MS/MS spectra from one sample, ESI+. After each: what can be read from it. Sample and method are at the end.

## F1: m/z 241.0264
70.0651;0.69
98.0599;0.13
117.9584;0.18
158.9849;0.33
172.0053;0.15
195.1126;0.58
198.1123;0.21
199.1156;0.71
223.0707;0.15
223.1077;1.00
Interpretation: By mass alone: 98.0599 C5H8NO+. tR 42 s.

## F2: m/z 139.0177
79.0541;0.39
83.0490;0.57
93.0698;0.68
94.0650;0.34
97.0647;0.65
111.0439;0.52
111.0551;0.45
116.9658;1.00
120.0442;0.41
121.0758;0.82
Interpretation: Unknown. tR 41 s.

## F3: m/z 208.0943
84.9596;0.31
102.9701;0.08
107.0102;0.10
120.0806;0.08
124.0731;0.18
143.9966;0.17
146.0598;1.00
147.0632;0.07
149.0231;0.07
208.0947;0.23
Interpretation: The ion is C9H15NNaO3+. This ion alone may not settle the call. tR 42 s.

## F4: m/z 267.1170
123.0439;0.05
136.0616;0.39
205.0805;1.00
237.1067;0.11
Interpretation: Ion C8H16N6NaO3+, likely [M+Na]+ of C8H16N6O3; structure open. (p = 0.79). tR 34 s.
Structure candidates for C8H16N6O3 [M+Na]+, most likely first: COCN(COC)c1nc(N)nc(NCO)n1, p=0.47 | COCNc1nc(NCO)nc(NCOC)n1, p=0.10 | COCNc1nc(N)nc(N(CO)COC)n1, p=0.05 | none of these, p=0.38
Assigned peaks: 237.1067: C7H14N6NaO2+ | 205.0805: C6H10N6NaO+ | 136.0616: C5H6N5+

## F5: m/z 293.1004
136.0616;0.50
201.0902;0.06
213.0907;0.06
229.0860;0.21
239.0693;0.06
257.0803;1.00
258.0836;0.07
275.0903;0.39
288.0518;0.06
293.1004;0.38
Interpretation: Likely Altenuene, COc1cc(O)c2c(c1)C1=CC(O)C(O)CC1(C)OC2=O (C15H16O6, [M+H]+). (p = 0.89). tR 38 s.
Structure candidates for C15H16O6 [M+H]+, most likely first: Altenuene, COc1cc(O)c2c(c1)C1=CC(O)C(O)CC1(C)OC2=O, p=0.89 | none of these, p=0.11
Assigned peaks: 293.1004: C15H17O6+ precursor | 275.0903: C15H15O5+ | 257.0803: C15H13O4+ | 239.0693: C15H11O3+ | 229.0860: C14H13O3+ | 213.0907: C14H13O2+ | 201.0902: C13H13O2+

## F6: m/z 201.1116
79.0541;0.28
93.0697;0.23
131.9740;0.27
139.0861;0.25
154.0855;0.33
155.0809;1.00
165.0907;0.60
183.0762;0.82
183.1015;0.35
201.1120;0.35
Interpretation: Ion C10H17O4+, likely [M+H]+ of C10H16O4; structure open. tR 44 s.

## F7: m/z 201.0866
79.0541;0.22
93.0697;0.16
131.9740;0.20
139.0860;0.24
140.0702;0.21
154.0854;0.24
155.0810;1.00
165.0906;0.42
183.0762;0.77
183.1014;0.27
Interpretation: Ion C8H13N2O4+, likely [M+H]+ of C8H12N2O4; structure open. (p = 0.75). tR 44 s.
Assigned peaks: 183.0762: C8H11N2O3+ | 155.0810: C7H11N2O2+ | 140.0702: C7H10NO2+ | 139.0860: C7H11N2O+ | 93.0697: C7H9+ | 79.0541: C6H7+

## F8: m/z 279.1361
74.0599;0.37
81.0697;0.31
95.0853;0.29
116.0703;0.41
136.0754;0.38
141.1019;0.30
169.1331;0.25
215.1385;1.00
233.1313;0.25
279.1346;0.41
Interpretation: Ion formula probably C11H23N2O4S+. A better scan would help confirm this. (p = 0.58). tR 34 s.
Assigned peaks: 279.1346: C11H23N2O4S+ precursor | 233.1313: C10H21N2O2S+ | 215.1385: C10H19N2O3+ | 169.1331: C9H17N2O+ | 141.1019: C7H13N2O+ | 136.0754: C8H10NO+ | 116.0703: C5H10NO2+ | 95.0853: C7H11+ | 81.0697: C6H9+ | 74.0599: C3H8NO+

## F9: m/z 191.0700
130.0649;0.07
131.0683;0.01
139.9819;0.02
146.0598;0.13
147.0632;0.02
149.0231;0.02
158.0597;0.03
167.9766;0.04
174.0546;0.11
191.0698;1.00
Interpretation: Likely calcium adduct ion: CaC5H15N2O3+. (p = 0.60). tR 40 s.

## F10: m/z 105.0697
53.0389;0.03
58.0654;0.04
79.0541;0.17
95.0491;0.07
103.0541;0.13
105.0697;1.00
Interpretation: The ion is C8H9+. Possibly formed in the source. tR 41 s.

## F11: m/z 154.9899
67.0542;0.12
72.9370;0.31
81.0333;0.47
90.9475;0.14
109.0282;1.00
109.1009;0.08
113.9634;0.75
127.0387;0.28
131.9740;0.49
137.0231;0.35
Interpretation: Likely iron adduct ion: FeC4H7N2O+. (p = 0.93). tR 45 s.

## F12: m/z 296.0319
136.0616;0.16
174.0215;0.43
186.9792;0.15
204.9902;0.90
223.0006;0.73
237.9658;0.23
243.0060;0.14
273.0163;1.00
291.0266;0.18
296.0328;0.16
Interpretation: Not annotated. tR 38 s.

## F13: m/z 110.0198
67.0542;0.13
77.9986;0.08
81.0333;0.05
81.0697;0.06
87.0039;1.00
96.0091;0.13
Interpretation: Not annotated. tR 35 s.

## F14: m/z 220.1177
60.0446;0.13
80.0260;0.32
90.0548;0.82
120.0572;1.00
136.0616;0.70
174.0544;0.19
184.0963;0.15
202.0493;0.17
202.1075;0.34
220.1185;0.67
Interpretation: Likely pantothenic acid, CC(C)(CO)C(O)C(=O)NCCC(=O)O (C9H17NO5, [M+H]+). A better scan would help confirm this. (p = 0.73). tR 36 s.
Structure candidates for C9H17NO5 [M+H]+, most likely first: pantothenic acid, CC(C)(CO)C(O)C(=O)NCCC(=O)O, p=0.73 | 3-[(3,5-dihydroxy-3-methylpentanoyl)amino]propanoic acid, CC(O)(CCO)CC(=O)NCCC(=O)O, p=0.03 | 3-[(2,4-dihydroxy-4-methylpentanoyl)amino]propanoic acid, CC(C)(O)CC(O)C(=O)NCCC(=O)O, p=0.03 | none of these, p=0.21
Assigned peaks: 220.1185: C9H18NO5+ precursor | 202.1075: C9H16NO4+ | 184.0963: C9H14NO3+ | 120.0572: C8H8O+• | 90.0548: C3H8NO2+ | 80.0260: C5H4O+• | 60.0446: C2H6NO+

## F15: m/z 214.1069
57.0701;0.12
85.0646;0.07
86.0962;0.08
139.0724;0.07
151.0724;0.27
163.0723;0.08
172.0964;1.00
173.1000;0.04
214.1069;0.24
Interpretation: Ion C10H16NO4+, likely [M+H]+ of C10H15NO4; structure open. (p = 0.87). tR 40 s.
Assigned peaks: 214.1069: C10H16NO4+ precursor | 172.0964: C8H14NO3+ | 86.0962: C5H12N+ | 85.0646: C5H9O+ | 57.0701: C4H9+

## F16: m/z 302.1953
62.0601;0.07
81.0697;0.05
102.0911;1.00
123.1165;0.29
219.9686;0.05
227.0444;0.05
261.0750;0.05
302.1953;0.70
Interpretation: [M+H]+ of C15H27NO5; best candidate, uncertain: CC1(C)CC(OC(=O)CCC(=O)O)CC(C)(C)N1CCO. (p = 0.64). tR 37 s.
Structure candidates for C15H27NO5 [M+H]+, most likely first: CC1(C)CC(OC(=O)CCC(=O)O)CC(C)(C)N1CCO, p=0.64 | CC1(C)CC(O)CC(C)(C)N1CCOC(=O)CCC(=O)O, p=0.05 | CCON1C(C)(C)CC(OC(=O)CCC(=O)O)CC1(C)C, p=0.04 | CC(O)N1C(C)(C)CC(OC(=O)CCC(=O)O)CC1(C)C, p=0.03 | none of these, p=0.24
Assigned peaks: 302.1953: C15H28NO5+ precursor | 123.1165: C9H15+ | 102.0911: C5H12NO+ | 81.0697: C6H9+ | 62.0601: C2H8NO+

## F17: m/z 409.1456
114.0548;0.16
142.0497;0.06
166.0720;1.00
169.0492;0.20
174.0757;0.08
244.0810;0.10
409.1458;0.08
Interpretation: Formula candidates: C16H21N6O7+ 0.75. Top candidate: [M+H]+ of C16H20N6O7. If C16H21N6O7+: fragments: 244.0810 C10H14NO6+, 174.0757 C7H12NO4+, 169.0492 C8H9O4+, 166.0720 C6H8N5O+, 142.0497 C6H8NO3+, 114.0548 C5H8NO2+. tR 41 s.

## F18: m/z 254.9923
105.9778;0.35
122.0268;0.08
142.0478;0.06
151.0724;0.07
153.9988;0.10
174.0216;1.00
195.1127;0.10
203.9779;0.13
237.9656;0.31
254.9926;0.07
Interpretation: Ion C6H11N2O3S3+, likely [M+H]+ of C6H10N2O3S3; structure open. (p = 0.74). tR 35 s.
Structure candidates for C6H10N2O3S3 [M+H]+, most likely first: NC1CSSSCC(C(=O)O)NC1=O (in silico), p=0.11 | none of these, p=0.89
Assigned peaks: 254.9926: C6H11N2O3S3+ precursor | 237.9656: C6H8NO3S3+ | 203.9779: C6H6NO3S2+ | 174.0216: C6H8NO3S+ | 153.9988: C3H8NO2S2+ | 122.0268: C3H8NO2S+ | 105.9778: C2H4NS2+

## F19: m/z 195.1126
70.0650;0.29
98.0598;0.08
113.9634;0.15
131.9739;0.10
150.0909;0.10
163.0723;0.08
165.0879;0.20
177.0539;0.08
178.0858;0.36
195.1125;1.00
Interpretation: Ion formula probably C10H15N2O2+. (p = 0.78). tR 44 s.
Assigned peaks: 195.1125: C10H15N2O2+ precursor | 178.0858: C10H12NO2+ | 150.0909: C9H12NO+ | 98.0598: C5H8NO+ | 70.0650: C4H8N+

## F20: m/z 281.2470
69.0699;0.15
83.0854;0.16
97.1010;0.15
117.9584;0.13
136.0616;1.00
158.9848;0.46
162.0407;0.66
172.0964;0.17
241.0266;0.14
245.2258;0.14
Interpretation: The ion is C18H33O2+. A better scan would help confirm this. Some main peaks are unassigned, so the spectrum may be mixed. tR 41 s.

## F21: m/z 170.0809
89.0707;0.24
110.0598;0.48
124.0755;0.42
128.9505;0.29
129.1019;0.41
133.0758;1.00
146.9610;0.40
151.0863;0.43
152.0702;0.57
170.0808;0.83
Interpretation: The ion is C8H12NO3+. tR 38 s.

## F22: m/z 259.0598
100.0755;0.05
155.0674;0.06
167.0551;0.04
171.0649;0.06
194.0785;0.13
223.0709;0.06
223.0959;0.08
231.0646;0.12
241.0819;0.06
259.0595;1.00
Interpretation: The ion is C14H11O5+. A better scan would help confirm this. tR 42 s.

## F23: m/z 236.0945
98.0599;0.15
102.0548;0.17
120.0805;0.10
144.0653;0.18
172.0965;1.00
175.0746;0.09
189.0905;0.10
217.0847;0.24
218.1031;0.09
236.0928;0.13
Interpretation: Ion C9H18NO4S+, likely [M+H]+ of C9H17NO4S; structure open. Likely class: Carboxylic acids and derivatives. (p = 0.82). tR 41 s.
Structure candidates for C9H17NO4S [M+H]+, most likely first: CCOC(=O)C(CCS(C)=O)NC(C)=O (in silico), p=0.15 | CSCCC(NC(C)=O)C(=O)OCCO (in silico), p=0.04 | none of these, p=0.81
Assigned peaks: 236.0928: C9H18NO4S+ precursor | 172.0965: C8H14NO3+ | 144.0653: C6H10NO3+ | 120.0805: C8H10N+ | 102.0548: C4H8NO2+ | 98.0599: C5H8NO+

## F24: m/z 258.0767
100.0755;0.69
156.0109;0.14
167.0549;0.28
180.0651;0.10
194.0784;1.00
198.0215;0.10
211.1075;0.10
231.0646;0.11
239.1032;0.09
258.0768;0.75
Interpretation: Ion formula probably C9H17NNaO4S+. (p = 0.62). tR 37 s.
Assigned peaks: 258.0768: C9H17NNaO4S+ precursor | 194.0784: C8H13NNaO3+ | 156.0109: C6H6NO2S+ | 100.0755: C5H10NO+

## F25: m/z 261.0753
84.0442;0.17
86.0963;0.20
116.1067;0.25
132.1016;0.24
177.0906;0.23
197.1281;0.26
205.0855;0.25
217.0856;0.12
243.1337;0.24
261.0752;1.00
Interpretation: Neutral losses: CO2 to 217.0856. By mass alone: 132.1016 C6H14NO2+, 116.1067 C6H14NO+, 86.0963 C5H12N+, 84.0442 C4H6NO+. tR 39 s.

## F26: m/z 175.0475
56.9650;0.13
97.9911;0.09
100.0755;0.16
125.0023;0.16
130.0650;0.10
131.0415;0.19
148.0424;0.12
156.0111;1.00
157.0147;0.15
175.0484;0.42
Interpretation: No confident match or formula. tR 46 s.

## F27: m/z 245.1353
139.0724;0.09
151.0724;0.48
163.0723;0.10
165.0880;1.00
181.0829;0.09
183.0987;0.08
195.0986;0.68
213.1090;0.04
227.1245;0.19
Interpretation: Ion C8H17N6O3+, likely [M+H]+ of C8H16N6O3; structure open. (p = 0.70). tR 40 s.
Structure candidates for C8H16N6O3 [M+H]+, most likely first: COCNc1nc(NCO)nc(NCOC)n1, p=0.30 | COCN(COC)c1nc(N)nc(NCO)n1, p=0.18 | none of these, p=0.52
Assigned peaks: 227.1245: C8H15N6O2+ | 213.1090: C7H13N6O2+ | 195.0986: C7H11N6O+ | 183.0987: C6H11N6O+ | 181.0829: C6H9N6O+ | 165.0880: C6H9N6+ | 163.0723: C6H7N6+

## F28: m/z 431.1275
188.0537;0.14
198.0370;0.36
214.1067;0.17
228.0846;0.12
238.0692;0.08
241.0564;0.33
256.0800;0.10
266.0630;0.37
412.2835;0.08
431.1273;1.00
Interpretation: Unassigned. tR 37 s.

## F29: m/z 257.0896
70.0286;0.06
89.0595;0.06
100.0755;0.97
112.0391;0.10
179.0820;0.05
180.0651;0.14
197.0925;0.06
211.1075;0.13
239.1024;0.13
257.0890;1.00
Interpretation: Ion formula probably C12H14N2NaO3+. This ion alone may not settle the call. (p = 0.61). tR 45 s.
Assigned peaks: 257.0890: C12H14N2NaO3+ precursor | 180.0651: C9H10NO3+ | 112.0391: C5H6NO2+ | 100.0755: C5H10NO+ | 70.0286: C3H4NO+

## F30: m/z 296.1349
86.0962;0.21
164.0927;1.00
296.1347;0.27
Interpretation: [M+H]+ of C12H17N5O4; a weak lead is n6-ethyladenosine, CCNc1ncnc2c1ncn2C1OC(CO)C(O)C1O or something close to it. Likely class: Purine nucleosides. (p = 0.54). tR 47 s.
Structure candidates for C12H17N5O4 [M+H]+, most likely first: N6,N6-Dimethyladenosine, CN(C)c1ncnc2c1ncn2C1OC(CO)C(O)C1O, p=0.30 | n6-ethyladenosine, CCNc1ncnc2c1ncn2C1OC(CO)C(O)C1O, p=0.03 | none of these, p=0.67
Assigned peaks: 296.1347: C12H18N5O4+ precursor | 164.0927: C7H10N5+ | 86.0962: C5H12N+

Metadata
Source: Alternaria
Instrument: Q Exactive
Study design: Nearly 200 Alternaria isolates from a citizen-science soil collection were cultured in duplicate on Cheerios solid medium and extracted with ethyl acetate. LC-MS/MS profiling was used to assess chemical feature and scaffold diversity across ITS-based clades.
Sample: extract: ethyl acetate; material: fungal culture extract; time: 3 weeks; method: C18 reverse phase, positive ESI, Q Exactive
Study: Chemical and Genetic Fungal Diversity
Keywords: LCMS, ALTERNARIA
